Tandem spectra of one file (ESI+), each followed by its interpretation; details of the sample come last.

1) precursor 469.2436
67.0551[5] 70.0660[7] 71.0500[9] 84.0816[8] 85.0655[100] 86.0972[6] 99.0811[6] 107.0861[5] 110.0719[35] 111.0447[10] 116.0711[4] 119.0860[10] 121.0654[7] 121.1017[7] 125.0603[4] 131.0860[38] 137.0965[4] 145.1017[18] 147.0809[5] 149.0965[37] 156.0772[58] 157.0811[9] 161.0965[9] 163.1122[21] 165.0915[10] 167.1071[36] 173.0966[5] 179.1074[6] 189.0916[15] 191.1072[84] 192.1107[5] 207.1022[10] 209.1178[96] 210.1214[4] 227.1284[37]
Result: Low-mass fragments fit 156.0772 C6H10N3O2+, 145.1017 C11H13+, 131.0860 C10H11+, 121.1017 C9H13+, 121.0654 C8H9O+, 119.0860 C9H11+, 111.0447 C6H7O2+, 110.0719 C5H8N3+, 99.0811 C6H11O+, 86.0972 C5H12N+, 85.0655 C5H9O+, 84.0816 C5H10N+, 71.0500 C4H7O+, 70.0660 C4H8N+. Often a marker: 110.0719 (histidine immonium); isomers are possible. Elutes at 10.9 min.

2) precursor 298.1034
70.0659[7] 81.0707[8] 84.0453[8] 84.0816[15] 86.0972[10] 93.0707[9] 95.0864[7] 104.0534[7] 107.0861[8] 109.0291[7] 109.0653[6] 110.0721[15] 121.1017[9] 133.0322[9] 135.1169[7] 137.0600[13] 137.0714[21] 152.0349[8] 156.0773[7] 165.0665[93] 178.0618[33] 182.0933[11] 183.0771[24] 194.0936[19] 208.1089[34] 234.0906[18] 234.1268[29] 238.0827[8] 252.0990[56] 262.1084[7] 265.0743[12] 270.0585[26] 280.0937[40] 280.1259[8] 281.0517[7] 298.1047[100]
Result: Ranked ion formulas (unconfirmed): C12H16N3O6+ 0.82. The first would be C12H15N3O6 as [M+H]+. Under C12H16N3O6+: assigned ions: 280.0937 C12H14N3O5+, 252.0990 C11H14N3O4+, 238.0827 C10H12N3O4+, 208.1089 C10H14N3O2+, 194.0936 C9H12N3O2+, 183.0771 C8H11N2O3+, 182.0933 C8H12N3O2+, 178.0618 C8H8N3O2+, 165.0665 C8H9N2O2+, 156.0773 C6H10N3O2+, 152.0349 C7H6NO3+, 137.0714 C7H9N2O+, 137.0600 C8H9O2+, 135.1169 C10H15+, 121.1017 C9H13+, 110.0721 C5H8N3+, 109.0653 C7H9O+, 109.0291 C6H5O2+, 107.0861 C8H11+, 95.0864 C7H11+, 93.0707 C7H9+, 86.0972 C5H12N+, 84.0816 C5H10N+, 84.0453 C4H6NO+, 81.0707 C6H9+, 70.0659 C4H8N+. Mass differences fit H2O to 280.0937, CH2O2 to 252.0990. Elutes at 11.4 min.

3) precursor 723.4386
87.0449[18](C4H7O2+) 89.0605[100](C4H9O2+ (*CCOCCO)) 133.0865[35](C6H13O3+ (*CCOCCOCCO)) 177.1131[4](C8H17O4+ (*CCOCCOCCOCCO)) 301.1195[12] 319.1305[9]
Result: Likely HO-PEG16-OH, OCCOCCOCCOCCOCCOCCOCCOCCOCCOCCOCCOCCOCCOCCOCCOCCO (C32H66O17, [M+H]+). Elutes at 11.2 min.
Possible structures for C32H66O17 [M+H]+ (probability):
  HO-PEG16-OH, OCCOCCOCCOCCOCCOCCOCCOCCOCCOCCOCCOCCOCCOCCOCCOCCO, p=0.74
  something else, p=0.26

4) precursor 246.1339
57.0709[6](C4H9+) 69.0708[10](C5H9+) 81.0707[8](C6H9+) 83.0864[16](C6H11+) 86.0972[83](C5H12N+) 87.0448[12](C4H7O2+) 93.0706[9](C7H9+) 95.0863[11](C7H11+) 107.0862[28](C8H11+) 108.0894[8] 109.1018[10](C8H13+) 114.0556[18](C5H8NO2+) 115.0396[14](C5H7O3+) 121.1017[13](C9H13+) 125.0602[12](C7H9O2+) 130.0503[7](C5H8NO3+) 132.1024[23](C6H14NO2+) 135.1174[6](C10H15+) 139.0758[14](C8H11O2+) 147.1173[6] 148.0609[10](C5H10NO4+ loss of C6H10O) 153.0915[16](C9H13O2+ loss of C2H7NO3) 154.0950[7] 163.1486[100] 164.1520[57] 173.1327[6] 182.1182[54](C10H16NO2+ loss of CH2O2 + H2O) 191.1437[17] 192.1472[12] 193.1231[9] 200.1290[27](C10H18NO3+ loss of CH2O2) 209.1544[68] 210.1580[52] 227.1648[8] 228.1240[8](C11H18NO4+ loss of H2O) 228.1641[9]
Result: Likely formula C11H19NO5 ([M+H]+, ion C11H20NO5+). Class: Carboxylic acids and derivatives. Elutes at 11.2 min.

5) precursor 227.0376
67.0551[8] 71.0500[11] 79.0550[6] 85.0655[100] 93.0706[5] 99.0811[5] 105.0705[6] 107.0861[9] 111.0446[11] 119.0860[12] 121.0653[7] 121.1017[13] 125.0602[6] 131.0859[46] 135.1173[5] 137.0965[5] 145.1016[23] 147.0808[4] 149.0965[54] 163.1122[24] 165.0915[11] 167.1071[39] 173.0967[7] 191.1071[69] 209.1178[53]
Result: Low-mass fragments fit 131.0859 C10H11+, 119.0860 C9H11+, 111.0446 C6H7O2+, 107.0861 C8H11+, 105.0705 C8H9+, 93.0706 C7H9+, 85.0655 C5H9O+, 79.0550 C6H7+, 71.0500 C4H7O+, 67.0551 C5H7+. Elutes at 10.9 min.

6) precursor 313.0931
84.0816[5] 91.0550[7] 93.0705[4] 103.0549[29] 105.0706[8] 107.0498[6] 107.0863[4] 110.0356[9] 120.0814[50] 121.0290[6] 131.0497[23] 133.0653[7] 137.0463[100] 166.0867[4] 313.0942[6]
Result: Low-mass fragments fit 120.0814 C8H10N+, 110.0356 C4H4N3O+, 107.0498 C7H7O+, 105.0706 C8H9+, 103.0549 C8H7+, 91.0550 C7H7+. Often a marker: 120.0814 (phenylalanine immonium); isomers are possible. Elutes at 11.4 min.

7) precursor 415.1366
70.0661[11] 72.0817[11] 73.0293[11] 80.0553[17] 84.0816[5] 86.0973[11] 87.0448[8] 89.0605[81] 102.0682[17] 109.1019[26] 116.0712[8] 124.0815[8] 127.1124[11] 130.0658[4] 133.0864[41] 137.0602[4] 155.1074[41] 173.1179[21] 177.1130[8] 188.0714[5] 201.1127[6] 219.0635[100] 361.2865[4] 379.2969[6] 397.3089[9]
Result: Low-mass fragments fit 155.1074 C9H15O2+, 127.1124 C8H15O+, 116.0712 C5H10NO2+, 109.1019 C8H13+, 89.0605 C4H9O2+, 87.0448 C4H7O2+, 86.0973 C5H12N+, 73.0293 C3H5O2+, 72.0817 C4H10N+, 70.0661 C4H8N+. Often a marker: 89.0605 (polyethylene glycol unit); isomers are possible. Elutes at 11.4 min.

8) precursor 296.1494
100.0763[100](C5H10NO+) 118.0868[9](C5H12NO2+) 120.0813[12](C8H10N+) 137.0601[19](C8H9O2+) 166.0867[6](C9H12NO2+) 179.0708[8](C10H11O3+)
Result: Likely formula C15H21NO5 ([M+H]+, ion C15H22NO5+). Elutes at 11.0 min.
Possible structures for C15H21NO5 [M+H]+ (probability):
  COc1cc(CCC(=O)NC(C(=O)O)C(C)C)ccc1O (in silico), p=0.11
  something else, p=0.89

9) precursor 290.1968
62.0610[18](C2H8NO+) 86.0972[9](C5H12N+) 88.0400[5](C3H6NO2+) 98.0971[16](C6H12N+) 99.1004[9] 109.0653[6](C7H9O+) 116.1076[8](C6H14NO+) 117.1110[5] 127.0758[5](C7H11O2+) 130.0657[5](C9H8N+) 132.0118[5] 133.1016[4](C10H13+) 135.0808[5](C9H11O+) 144.1023[35](C7H14NO2+) 145.1060[24] 147.1174[6](C11H15+) 151.1122[11](C10H15O+) 169.0868[15] 179.1073[22](C11H15O2+) 186.1283[16](C13H16N+) 187.0874[7] 187.1318[45] 226.1434[6] 227.1280[5](C12H19O4+ loss of C2H9NO) 236.1654[16](C14H22NO2+ loss of 3 H2O) 237.1128[5] 243.1499[8] 244.1532[75] 245.0948[5] 254.1757[100](C14H24NO3+ loss of 2 H2O) 272.1488[28] 272.1866[31](C14H26NO4+ loss of H2O)
Result: Best ion formula, uncertain: C14H28NO5+. This ion alone may not settle the call. Elutes at 11.1 min.

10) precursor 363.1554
84.0816[5](C5H10N+) 86.0972[5](C5H12N+) 152.0711[24](C8H10NO2+) 166.0868[36](C9H12NO2+) 194.0818[100](C10H12NO3+) 251.0475[17] 275.1400[12](C15H19N2O3+ loss of C3H4O3) 303.1349[14](C16H19N2O4+ loss of C2H4O2) 345.1457[5](C18H21N2O5+ loss of H2O)
Result: Best ion formula, uncertain: C18H23N2O6+. Elutes at 10.9 min.

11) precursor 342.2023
70.0661[42](C4H8N+) 72.0818[5](C4H10N+) 81.0707[6](C6H9+) 83.0612[31](C4H7N2+) 84.0452[46](C4H6NO+) 84.0816[5](C5H10N+) 86.0972[23](C5H12N+) 95.0500[5](C6H7O+) 95.0863[4](C7H11+) 101.0717[6](C4H9N2O+) 107.0499[5](C7H7O+) 112.1128[5](C7H14N+) 116.0713[54](C5H10NO2+) 116.1076[100](C6H14NO+) 129.0664[10](C5H9N2O2+) 130.0505[16](C5H8NO3+) 146.0606[4](C9H8NO+) 151.0394[5](C8H7O3+) 168.1390[10](C10H18NO+) 182.1183[5](C10H16NO2+) 196.1339[6](C11H18NO2+) 199.1449[17](C10H19N2O2+) 200.1293[5](C10H18NO3+) 225.1241[4](C11H17N2O3+) 227.1398[21](C11H19N2O3+) 296.1620[5](C14H22N3O4+ loss of C2H6O) 325.1088[6] 342.2073[29](precursor)
Result: Likely formula C16H27N3O5 ([M+H]+, ion C16H28N3O5+). This scan alone may not settle the call. Elutes at 11.4 min.

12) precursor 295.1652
60.0454[7](C2H6NO+) 69.0708[6](C5H9+) 70.0297[9](C3H4NO+) 84.0816[5](C5H10N+) 88.0401[53](C3H6NO2+) 93.0707[4](C7H9+) 94.0659[51](C6H8N+) 99.0812[4](C6H11O+) 104.0349[18](C3H6NO3+) 120.0450[7](C7H6NO+) 120.0813[4](C8H10N+) 121.0401[4](C6H5N2O+) 130.0504[6](C5H8NO3+) 139.0507[56](C6H7N2O2+) 146.0605[100](C9H8NO+) 150.0554[7](C8H8NO2+) 156.0296[12](C6H6NO4+) 174.0406[26] 174.0559[62] 192.0662[10](C10H10NO3+) 202.0354[10] 295.1671[32](precursor)
Result: Best ion formula, uncertain: C15H23N2O4+. The call may need more than this one scan. Elutes at 10.9 min.
Possible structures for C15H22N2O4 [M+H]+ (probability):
  H-Tyr-Ile-OH, CCC(C)C(NC(=O)C(N)Cc1ccc(O)cc1)C(=O)O, p=0.16
  H-Tyr-Leu-OH, CC(C)CC(NC(=O)C(N)Cc1ccc(O)cc1)C(=O)O, p=0.06
  something else, p=0.78

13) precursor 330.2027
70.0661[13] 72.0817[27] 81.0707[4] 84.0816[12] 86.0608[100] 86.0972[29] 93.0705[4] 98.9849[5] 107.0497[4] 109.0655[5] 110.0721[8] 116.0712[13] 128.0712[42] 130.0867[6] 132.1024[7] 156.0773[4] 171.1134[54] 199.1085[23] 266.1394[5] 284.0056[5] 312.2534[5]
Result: Ranked ion formulas (unconfirmed): C15H28N3O5+ 0.42. Low-mass fragments fit 128.0712 C6H10NO2+, 116.0712 C5H10NO2+, 86.0972 C5H12N+, 86.0608 C4H8NO+, 84.0816 C5H10N+, 72.0817 C4H10N+, 70.0661 C4H8N+. Often a marker: 86.0972 (leucine or isoleucine immonium); isomers are possible. Elutes at 11.0 min.

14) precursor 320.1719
117.0552[7](C5H9O3+) 136.0622[48](C5H6N5+) 148.0622[39](C6H6N5+) 204.1250[100](C10H14N5+) 303.1348[5]
Result: Likely formula C15H21N5O3 ([M+H]+, ion C15H22N5O3+). Elutes at 11.4 min.
Possible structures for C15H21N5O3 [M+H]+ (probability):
  CC(C)=CCNc1ncnc2c1ncn2C1CC(O)C(CO)O1, p=0.30
  5  -Deoxy-deoxyzeatin riboside, CC(C)=CCNc1ncnc2c1ncn2C1OC(C)C(O)C1O, p=0.04
  something else, p=0.66

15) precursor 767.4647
87.0448[21](C4H7O2+) 89.0605[100](C4H9O2+ (*CCOCCO)) 133.0864[37](C6H13O3+ (*CCOCCOCCO)) 177.1130[4](C8H17O4+ (*CCOCCOCCOCCO)) 207.0660[7](C11H11O4+)
Result: Likely HO-PEG17-OH, OCCOCCOCCOCCOCCOCCOCCOCCOCCOCCOCCOCCOCCOCCOCCOCCOCCO (C34H70O18, [M+H]+). Class: Organooxygen compounds. Elutes at 11.3 min.
Possible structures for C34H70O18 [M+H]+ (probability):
  HO-PEG17-OH, OCCOCCOCCOCCOCCOCCOCCOCCOCCOCCOCCOCCOCCOCCOCCOCCOCCO, p=0.79
  something else, p=0.21

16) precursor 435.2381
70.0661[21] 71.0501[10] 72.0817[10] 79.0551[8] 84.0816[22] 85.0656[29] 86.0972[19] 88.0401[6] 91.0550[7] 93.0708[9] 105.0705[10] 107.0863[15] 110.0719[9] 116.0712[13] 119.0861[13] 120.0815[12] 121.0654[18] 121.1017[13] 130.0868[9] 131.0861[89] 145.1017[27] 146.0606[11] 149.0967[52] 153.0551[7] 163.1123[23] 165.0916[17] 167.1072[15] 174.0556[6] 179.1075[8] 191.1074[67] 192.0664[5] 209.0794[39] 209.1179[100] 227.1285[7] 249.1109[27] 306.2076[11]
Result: Low-mass fragments fit 145.1017 C11H13+, 131.0861 C10H11+, 121.1017 C9H13+, 121.0654 C8H9O+, 120.0815 C8H10N+, 119.0861 C9H11+, 116.0712 C5H10NO2+, 110.0719 C5H8N3+, 107.0863 C8H11+, 105.0705 C8H9+, 93.0708 C7H9+, 91.0550 C7H7+, 88.0401 C3H6NO2+, 86.0972 C5H12N+, 85.0656 C5H9O+, 84.0816 C5H10N+, 79.0551 C6H7+, 72.0817 C4H10N+, 71.0501 C4H7O+, 70.0661 C4H8N+. Often a marker: 86.0972 (leucine or isoleucine immonium), 84.0816 (lysine or pipecolate immonium), 70.0661 (proline immonium); isomers are possible. Elutes at 10.9 min.

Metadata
Species: Mus musculus
Acquired on: Q-Exactive
Preparation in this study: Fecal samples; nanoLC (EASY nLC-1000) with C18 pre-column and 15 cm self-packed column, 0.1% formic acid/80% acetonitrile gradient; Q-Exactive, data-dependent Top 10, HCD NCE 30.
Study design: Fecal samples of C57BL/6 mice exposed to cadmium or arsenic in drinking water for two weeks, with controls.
Method: nanoLC Q-Exactive positive DDA
Strain: C57BL/6
Material: feces
Time: 2 weeks exposure
Medium: drinking water
Data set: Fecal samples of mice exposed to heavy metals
